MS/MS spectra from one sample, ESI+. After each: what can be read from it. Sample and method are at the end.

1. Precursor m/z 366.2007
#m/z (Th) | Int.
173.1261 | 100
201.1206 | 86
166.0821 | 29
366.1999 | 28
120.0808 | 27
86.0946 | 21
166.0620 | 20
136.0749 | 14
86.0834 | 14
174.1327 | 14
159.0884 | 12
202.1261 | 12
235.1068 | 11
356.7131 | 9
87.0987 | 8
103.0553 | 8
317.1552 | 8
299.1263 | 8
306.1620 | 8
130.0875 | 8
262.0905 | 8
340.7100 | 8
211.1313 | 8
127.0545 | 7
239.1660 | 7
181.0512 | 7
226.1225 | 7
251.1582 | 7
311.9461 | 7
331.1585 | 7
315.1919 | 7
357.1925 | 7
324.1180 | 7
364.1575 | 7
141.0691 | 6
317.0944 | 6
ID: C18H28N3O5+; most likely C18H27N3O5 as [M+H]+. No structure assigned. Estimated probability 0.78. Retention time: 263 s.
Structure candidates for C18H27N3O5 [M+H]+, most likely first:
Ser-Leu-Phe, CC(C)CC(NC(=O)C(N)CO)C(=O)NC(Cc1ccccc1)C(=O)O 0.15
Ser-Ile-Phe, CCC(C)C(NC(=O)C(N)CO)C(=O)NC(Cc1ccccc1)C(=O)O 0.12
Leu-Ser-Phe, CC(C)CC(N)C(=O)NC(CO)C(=O)NC(Cc1ccccc1)C(=O)O 0.07
Thr-Val-Phe, CC(C)C(NC(=O)C(N)C(C)O)C(=O)NC(Cc1ccccc1)C(=O)O 0.05
CC(C)CC(NC(=O)C(O)CN)C(=O)NC(Cc1ccccc1)C(=O)O 0.05
none of these 0.56
Peak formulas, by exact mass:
86.0946: C5H12N+
120.0808: C8H10N+
136.0749: C8H10NO+
141.0691: C11H9+
166.0620: C9H10O3+•
173.1261: C8H17N2O2+ (C10H11NO3 lost)
201.1206: C9H17N2O3+ (C9H11NO2 lost)
211.1313: C12H19O3+ (C6H9N3O2 lost)
235.1068: C12H15N2O3+ (C6H13NO2 lost)
251.1582: C10H23N2O5+ (C8H5N lost)
366.1999: C18H28N3O5+ precursor

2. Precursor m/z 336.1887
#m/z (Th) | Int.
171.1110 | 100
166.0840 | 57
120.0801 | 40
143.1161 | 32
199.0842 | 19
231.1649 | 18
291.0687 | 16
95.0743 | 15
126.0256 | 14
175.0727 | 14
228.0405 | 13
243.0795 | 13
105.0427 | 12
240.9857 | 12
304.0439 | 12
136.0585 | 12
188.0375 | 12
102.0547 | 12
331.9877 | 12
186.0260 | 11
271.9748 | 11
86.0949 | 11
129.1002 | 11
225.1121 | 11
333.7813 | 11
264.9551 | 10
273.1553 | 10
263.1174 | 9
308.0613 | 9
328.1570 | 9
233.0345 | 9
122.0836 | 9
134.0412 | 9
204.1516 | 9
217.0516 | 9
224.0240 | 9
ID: By mass alone: 120.0801 C8H10N+, 102.0547 C4H8NO2+, 86.0949 C5H12N+. Possible markers: 120.0801 (phenylalanine immonium). Retention time: 266 s.

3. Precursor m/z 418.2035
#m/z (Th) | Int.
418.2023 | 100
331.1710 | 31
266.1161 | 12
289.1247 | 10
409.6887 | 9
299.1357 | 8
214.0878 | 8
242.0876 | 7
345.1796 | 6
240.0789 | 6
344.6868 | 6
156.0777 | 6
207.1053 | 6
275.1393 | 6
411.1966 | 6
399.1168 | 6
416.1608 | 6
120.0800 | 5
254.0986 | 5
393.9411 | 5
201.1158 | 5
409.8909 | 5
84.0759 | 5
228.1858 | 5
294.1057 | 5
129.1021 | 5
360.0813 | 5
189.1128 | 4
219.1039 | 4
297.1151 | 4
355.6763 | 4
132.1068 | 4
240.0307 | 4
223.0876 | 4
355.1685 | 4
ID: By mass alone: 129.1021 C6H13N2O+, 120.0800 C8H10N+. Possible markers: 120.0800 (phenylalanine immonium). Retention time: 268 s.

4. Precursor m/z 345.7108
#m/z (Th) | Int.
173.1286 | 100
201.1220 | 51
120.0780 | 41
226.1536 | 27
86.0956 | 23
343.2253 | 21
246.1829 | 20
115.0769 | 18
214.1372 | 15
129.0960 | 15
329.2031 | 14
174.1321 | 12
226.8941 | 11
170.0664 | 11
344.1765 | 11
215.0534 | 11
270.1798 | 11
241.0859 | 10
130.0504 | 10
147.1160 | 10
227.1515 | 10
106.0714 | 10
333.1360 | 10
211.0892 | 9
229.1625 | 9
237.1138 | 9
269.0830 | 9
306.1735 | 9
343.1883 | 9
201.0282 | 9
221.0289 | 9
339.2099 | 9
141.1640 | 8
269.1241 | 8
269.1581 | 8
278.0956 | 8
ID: By mass alone: 86.0956 C5H12N+. Possible markers: 86.0956 (leucine or isoleucine immonium). Retention time: 268 s.

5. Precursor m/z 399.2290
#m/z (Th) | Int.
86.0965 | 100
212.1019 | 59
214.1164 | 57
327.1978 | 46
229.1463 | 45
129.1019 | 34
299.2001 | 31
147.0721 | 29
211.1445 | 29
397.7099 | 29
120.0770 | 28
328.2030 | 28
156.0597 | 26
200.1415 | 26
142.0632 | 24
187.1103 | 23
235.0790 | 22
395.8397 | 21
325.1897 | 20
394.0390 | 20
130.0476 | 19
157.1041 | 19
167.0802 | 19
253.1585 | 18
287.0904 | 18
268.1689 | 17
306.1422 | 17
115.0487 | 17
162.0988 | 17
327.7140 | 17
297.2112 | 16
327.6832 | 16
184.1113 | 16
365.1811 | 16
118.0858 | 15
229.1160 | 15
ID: By mass alone: 129.1019 C6H13N2O+, 118.0858 C5H12NO2+, 115.0487 C4H7N2O2+, 86.0965 C5H12N+. Possible markers: 86.0965 (leucine or isoleucine immonium). Retention time: 269 s.

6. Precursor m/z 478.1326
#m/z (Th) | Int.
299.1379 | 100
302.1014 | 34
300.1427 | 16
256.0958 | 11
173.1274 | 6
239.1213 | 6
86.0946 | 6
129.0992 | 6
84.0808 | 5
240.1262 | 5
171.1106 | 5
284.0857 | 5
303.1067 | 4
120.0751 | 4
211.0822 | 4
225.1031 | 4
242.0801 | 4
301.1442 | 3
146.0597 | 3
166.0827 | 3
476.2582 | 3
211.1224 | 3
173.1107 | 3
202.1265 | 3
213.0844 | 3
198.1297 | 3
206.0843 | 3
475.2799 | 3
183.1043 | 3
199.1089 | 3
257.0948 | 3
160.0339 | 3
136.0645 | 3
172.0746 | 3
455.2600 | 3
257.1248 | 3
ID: Losses from the precursor: C6H8O6 to 302.1014. By mass alone: 86.0946 C5H12N+, 84.0808 C5H10N+. Retention time: 277 s.

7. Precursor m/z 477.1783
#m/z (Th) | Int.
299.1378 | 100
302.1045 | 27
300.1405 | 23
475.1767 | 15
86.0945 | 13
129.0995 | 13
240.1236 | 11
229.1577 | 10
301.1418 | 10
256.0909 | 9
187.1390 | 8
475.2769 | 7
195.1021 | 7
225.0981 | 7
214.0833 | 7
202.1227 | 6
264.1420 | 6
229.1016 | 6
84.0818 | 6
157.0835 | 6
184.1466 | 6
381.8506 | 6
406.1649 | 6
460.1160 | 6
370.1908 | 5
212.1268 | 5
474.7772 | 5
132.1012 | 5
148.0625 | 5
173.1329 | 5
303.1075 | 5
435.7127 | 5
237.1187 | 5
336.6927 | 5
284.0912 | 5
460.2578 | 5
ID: By mass alone: 132.1012 C6H14NO2+, 86.0945 C5H12N+. Retention time: 277 s.

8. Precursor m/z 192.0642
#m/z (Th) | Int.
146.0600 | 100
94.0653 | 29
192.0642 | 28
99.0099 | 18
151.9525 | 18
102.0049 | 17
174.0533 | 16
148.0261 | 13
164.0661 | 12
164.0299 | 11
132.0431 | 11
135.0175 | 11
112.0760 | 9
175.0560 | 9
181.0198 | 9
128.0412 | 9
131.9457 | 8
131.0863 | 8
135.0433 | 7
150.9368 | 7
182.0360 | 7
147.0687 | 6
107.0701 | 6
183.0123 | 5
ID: C10H10NO3+; most likely C10H9NO3 as [M+H]+. No structure assigned. Retention time: 280 s.

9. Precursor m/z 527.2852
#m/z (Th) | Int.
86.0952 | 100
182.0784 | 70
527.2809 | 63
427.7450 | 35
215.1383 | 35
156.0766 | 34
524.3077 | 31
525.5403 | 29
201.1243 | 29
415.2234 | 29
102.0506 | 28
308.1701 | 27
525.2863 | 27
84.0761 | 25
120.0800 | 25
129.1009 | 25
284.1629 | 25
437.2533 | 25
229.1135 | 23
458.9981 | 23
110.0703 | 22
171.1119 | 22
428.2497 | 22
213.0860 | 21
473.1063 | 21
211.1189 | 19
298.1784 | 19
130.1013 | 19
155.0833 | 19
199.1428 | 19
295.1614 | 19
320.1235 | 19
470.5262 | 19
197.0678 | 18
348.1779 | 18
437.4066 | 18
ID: By mass alone: 120.0800 C8H10N+, 86.0952 C5H12N+. Possible markers: 120.0800 (phenylalanine immonium), 86.0952 (leucine or isoleucine immonium). Retention time: 281 s.

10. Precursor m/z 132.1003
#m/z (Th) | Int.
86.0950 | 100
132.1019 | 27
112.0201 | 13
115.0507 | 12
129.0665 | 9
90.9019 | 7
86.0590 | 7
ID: Losses from the precursor: CH2O2 to 86.0950. By mass alone: 86.0950 C5H12N+, 86.0590 C4H8NO+. Possible markers: 86.0950 (leucine or isoleucine immonium). Retention time: 287 s.

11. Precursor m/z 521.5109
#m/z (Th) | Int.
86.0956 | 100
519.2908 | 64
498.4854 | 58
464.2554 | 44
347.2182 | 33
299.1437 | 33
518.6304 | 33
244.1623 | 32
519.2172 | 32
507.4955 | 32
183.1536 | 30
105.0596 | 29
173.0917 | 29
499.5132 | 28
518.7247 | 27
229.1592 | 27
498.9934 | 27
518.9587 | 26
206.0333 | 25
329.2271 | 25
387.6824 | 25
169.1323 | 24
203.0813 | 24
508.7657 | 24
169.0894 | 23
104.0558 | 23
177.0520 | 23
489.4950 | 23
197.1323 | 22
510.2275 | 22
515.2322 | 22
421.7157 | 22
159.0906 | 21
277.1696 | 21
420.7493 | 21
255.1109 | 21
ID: By mass alone: 86.0956 C5H12N+. Possible markers: 86.0956 (leucine or isoleucine immonium). Retention time: 292 s.

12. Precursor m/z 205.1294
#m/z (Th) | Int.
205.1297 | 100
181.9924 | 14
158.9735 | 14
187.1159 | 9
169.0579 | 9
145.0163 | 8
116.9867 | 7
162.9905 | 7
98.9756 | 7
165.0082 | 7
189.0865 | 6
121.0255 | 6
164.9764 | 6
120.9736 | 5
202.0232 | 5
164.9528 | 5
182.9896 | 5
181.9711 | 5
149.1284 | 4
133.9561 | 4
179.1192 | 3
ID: Best ion formula, uncertain: C10H18N2NaO+. This ion alone may not settle the call. Retention time: 293 s.

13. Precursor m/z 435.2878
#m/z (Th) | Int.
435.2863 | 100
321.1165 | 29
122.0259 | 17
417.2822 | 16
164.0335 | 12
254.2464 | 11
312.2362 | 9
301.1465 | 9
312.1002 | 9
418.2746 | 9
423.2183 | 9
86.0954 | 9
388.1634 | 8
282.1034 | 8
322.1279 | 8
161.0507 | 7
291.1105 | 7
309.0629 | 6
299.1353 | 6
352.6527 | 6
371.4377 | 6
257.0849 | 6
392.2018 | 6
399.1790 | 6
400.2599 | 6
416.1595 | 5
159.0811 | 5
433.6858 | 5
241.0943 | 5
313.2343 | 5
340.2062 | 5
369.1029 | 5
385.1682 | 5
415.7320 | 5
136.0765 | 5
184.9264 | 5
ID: By mass alone: 86.0954 C5H12N+. Possible markers: 86.0954 (leucine or isoleucine immonium). Retention time: 310 s.

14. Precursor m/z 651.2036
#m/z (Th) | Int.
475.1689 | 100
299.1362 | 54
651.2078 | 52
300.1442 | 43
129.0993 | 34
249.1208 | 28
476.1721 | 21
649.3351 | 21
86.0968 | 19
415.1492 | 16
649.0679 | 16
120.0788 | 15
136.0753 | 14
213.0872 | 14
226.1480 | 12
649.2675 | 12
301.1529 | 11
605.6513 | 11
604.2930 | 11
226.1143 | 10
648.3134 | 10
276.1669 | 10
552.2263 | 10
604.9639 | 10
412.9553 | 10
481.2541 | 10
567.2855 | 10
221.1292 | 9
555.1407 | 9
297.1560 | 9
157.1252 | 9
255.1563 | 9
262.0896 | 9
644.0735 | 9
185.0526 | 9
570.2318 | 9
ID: Losses from the precursor: C6H8O6 to 475.1689. By mass alone: 136.0753 C8H10NO+, 86.0968 C5H12N+. Possible markers: 86.0968 (leucine or isoleucine immonium). Retention time: 313 s.

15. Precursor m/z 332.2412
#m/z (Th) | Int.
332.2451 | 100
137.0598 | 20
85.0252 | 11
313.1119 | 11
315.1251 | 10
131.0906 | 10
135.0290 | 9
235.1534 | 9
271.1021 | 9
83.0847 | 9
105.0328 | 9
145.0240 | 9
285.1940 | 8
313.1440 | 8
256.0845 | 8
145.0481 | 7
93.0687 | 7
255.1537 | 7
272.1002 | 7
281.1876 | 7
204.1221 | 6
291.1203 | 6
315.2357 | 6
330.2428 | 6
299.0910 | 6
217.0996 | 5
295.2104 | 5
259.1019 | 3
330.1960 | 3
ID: By mass alone: 93.0687 C7H9+, 83.0847 C6H11+. Retention time: 326 s.

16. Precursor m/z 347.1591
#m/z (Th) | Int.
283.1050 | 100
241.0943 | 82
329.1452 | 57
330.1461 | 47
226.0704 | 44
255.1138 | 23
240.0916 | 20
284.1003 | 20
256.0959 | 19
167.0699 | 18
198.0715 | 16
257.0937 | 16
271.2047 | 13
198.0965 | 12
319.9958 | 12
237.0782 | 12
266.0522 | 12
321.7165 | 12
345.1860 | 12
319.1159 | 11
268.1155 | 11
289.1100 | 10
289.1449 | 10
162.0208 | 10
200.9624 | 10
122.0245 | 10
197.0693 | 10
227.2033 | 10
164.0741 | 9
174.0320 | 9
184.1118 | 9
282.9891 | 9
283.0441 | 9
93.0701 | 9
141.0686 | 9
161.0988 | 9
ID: C18H23N2O5+; most likely C18H22N2O5 as [M+H]+. No structure assigned. Estimated probability 0.79. Retention time: 331 s.
Peak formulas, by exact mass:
93.0701: C7H9+
141.0686: C11H9+
167.0699: C9H11O3+ (C9H12N2O2 lost)
184.1118: C13H14N+ (C5H9NO5 lost)
197.0693: C12H9N2O+ (C6H14O4 lost)
226.0704: C10H12NO5+ (C8H11N lost)
241.0943: C14H13N2O2+ (C4H10O3 lost)
256.0959: C15H14NO3+ (C3H9NO2 lost)
268.1155: C13H18NO5+ (C5H5N lost)
283.1050: C16H15N2O3+ (C2H8O2 lost)
284.1003: C17H16O4+•
329.1452: C18H21N2O4+ (H2O lost)

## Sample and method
Organism or sample type: Mus musculus
Mass spectrometer: Bruker impact HD (Q-TOF)
Preparation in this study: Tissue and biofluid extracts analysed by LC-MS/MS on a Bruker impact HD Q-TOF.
Time: embryonic day 17.5
Title: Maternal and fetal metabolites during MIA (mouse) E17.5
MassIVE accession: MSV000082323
